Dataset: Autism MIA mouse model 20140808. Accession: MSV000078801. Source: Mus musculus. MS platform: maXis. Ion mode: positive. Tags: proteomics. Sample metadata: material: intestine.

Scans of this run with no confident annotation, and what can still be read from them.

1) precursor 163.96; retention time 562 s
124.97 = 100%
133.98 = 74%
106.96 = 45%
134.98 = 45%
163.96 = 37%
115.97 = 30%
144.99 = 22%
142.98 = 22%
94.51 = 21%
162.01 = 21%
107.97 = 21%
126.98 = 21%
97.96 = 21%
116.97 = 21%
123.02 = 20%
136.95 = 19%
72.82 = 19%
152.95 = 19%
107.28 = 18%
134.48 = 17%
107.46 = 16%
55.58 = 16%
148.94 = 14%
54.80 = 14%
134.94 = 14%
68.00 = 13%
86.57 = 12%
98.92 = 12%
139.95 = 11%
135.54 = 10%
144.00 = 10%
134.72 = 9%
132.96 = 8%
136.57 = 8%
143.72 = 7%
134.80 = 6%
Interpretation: Reads as inorganic or metal-containing ion. A better scan would help confirm this.

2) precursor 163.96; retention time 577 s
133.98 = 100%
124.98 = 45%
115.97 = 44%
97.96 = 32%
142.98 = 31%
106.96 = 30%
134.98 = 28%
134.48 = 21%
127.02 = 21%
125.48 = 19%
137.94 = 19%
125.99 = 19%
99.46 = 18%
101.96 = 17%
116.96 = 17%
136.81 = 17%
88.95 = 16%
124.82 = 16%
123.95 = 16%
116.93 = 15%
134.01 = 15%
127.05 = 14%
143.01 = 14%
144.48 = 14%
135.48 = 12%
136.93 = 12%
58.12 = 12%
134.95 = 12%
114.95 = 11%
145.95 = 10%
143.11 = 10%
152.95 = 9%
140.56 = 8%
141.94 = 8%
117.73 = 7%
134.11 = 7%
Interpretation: Reads as inorganic or metal-containing ion. A better scan would help confirm this.

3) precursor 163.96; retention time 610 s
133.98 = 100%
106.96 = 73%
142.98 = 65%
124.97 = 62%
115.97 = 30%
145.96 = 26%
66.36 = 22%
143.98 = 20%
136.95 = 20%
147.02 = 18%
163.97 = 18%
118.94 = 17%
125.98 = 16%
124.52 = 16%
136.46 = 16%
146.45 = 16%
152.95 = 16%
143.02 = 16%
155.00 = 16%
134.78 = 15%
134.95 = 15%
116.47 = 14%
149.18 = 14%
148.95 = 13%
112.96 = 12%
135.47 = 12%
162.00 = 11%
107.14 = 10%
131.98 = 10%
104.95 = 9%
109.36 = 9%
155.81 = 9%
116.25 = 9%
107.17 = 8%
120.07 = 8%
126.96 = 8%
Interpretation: Reads as inorganic or metal-containing ion. A better scan would help confirm this.

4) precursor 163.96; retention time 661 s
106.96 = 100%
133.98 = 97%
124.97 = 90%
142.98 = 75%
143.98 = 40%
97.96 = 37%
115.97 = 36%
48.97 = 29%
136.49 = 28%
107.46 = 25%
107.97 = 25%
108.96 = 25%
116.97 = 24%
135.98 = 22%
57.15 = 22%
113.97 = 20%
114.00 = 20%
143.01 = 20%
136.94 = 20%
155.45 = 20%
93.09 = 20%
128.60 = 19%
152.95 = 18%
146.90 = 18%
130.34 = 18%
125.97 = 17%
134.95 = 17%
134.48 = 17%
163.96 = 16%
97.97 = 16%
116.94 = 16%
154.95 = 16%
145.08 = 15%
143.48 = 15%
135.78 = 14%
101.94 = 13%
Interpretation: Reads as inorganic or metal-containing ion. A better scan would help confirm this.

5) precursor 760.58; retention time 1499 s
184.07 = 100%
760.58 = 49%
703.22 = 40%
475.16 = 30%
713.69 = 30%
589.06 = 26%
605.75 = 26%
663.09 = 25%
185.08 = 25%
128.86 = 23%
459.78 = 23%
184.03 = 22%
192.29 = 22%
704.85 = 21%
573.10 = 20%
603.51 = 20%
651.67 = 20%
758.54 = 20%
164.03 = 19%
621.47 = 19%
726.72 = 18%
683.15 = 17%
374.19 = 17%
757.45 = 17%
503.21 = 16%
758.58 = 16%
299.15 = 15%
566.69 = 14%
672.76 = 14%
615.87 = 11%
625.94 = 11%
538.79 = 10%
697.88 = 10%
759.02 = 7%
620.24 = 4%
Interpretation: Best ion formula, uncertain: C42H83NO8P+. A better scan would help confirm this.

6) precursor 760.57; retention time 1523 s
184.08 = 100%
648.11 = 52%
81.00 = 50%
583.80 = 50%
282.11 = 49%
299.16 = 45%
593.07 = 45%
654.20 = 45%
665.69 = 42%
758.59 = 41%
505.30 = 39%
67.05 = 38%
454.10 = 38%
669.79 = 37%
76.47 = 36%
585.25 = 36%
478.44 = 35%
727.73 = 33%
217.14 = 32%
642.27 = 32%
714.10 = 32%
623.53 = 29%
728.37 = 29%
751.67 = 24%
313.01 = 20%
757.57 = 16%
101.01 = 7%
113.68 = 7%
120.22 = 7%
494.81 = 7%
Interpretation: Best ion formula, uncertain: C42H81NO8P+. What was isolated is the M+2 isotope of that ion.

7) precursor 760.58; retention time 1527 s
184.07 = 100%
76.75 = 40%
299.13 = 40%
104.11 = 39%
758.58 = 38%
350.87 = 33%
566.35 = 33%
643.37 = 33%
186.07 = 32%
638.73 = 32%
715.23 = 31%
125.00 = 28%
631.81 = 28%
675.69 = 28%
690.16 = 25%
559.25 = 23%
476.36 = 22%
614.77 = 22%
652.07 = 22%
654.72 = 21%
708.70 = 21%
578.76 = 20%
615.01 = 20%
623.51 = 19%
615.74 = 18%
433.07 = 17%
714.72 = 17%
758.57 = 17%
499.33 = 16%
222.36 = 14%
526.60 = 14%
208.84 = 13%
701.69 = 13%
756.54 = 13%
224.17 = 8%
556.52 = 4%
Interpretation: Best ion formula, uncertain: C42H81NO8P+. What was isolated is the M+2 isotope of that ion.

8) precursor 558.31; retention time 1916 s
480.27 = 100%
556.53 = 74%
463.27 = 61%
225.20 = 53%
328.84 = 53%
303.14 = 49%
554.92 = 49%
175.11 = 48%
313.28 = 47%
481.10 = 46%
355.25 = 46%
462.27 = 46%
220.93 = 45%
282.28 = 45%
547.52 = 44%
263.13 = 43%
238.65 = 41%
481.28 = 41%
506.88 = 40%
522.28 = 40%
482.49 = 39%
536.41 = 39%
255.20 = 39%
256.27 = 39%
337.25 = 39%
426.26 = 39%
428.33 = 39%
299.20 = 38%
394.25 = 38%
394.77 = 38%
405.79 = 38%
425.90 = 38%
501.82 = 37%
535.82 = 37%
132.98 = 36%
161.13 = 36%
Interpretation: Best ion formula, uncertain: C24H48NO13+. This spectrum alone may not be enough to confirm it.

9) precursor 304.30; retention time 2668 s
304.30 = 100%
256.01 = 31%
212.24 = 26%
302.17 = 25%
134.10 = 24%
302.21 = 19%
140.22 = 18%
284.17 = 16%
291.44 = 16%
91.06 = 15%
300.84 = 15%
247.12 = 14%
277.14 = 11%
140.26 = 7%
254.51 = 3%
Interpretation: Best ion formula, uncertain: C21H38N+. A better scan would help confirm this.
